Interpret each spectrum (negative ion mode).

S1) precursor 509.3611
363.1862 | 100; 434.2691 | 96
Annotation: Tentative composition C27H54ClO6-. Another ion of the same compound would help confirm this. Some main peaks are unassigned, so the spectrum may be mixed. Eluted at 635 s.

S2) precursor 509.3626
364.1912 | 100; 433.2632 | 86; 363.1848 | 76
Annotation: Tentative composition C33H49O4-. A better scan would help confirm this. Some main peaks are unassigned, so the spectrum may be mixed. Eluted at 644 s.

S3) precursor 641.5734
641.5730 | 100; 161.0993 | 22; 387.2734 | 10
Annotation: Tentative composition C39H77O6-. A better scan would help confirm this. Eluted at 637 s.

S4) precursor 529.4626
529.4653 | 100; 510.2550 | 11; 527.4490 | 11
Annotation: Composition C35H61O3-; not identified further. Eluted at 650 s.

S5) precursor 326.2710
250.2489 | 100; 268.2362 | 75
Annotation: Tentative composition C19H36NO3-. Another ion of the same compound would help confirm this. Eluted at 639 s.

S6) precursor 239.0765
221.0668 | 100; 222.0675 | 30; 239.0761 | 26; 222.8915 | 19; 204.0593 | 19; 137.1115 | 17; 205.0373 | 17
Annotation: Composition C8H15O8-; not identified further. A better scan would help confirm this. Eluted at 650 s.

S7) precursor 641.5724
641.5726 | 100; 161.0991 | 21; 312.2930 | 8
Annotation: Tentative composition C39H77O6-. A better scan would help confirm this. Eluted at 635 s.

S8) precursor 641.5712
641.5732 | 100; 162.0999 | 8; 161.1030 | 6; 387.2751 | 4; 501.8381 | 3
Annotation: Tentative composition C39H77O6-. A better scan would help confirm this. Eluted at 650 s.

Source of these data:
Instrument: Bruker timsTOF
Run type: blank
Dataset: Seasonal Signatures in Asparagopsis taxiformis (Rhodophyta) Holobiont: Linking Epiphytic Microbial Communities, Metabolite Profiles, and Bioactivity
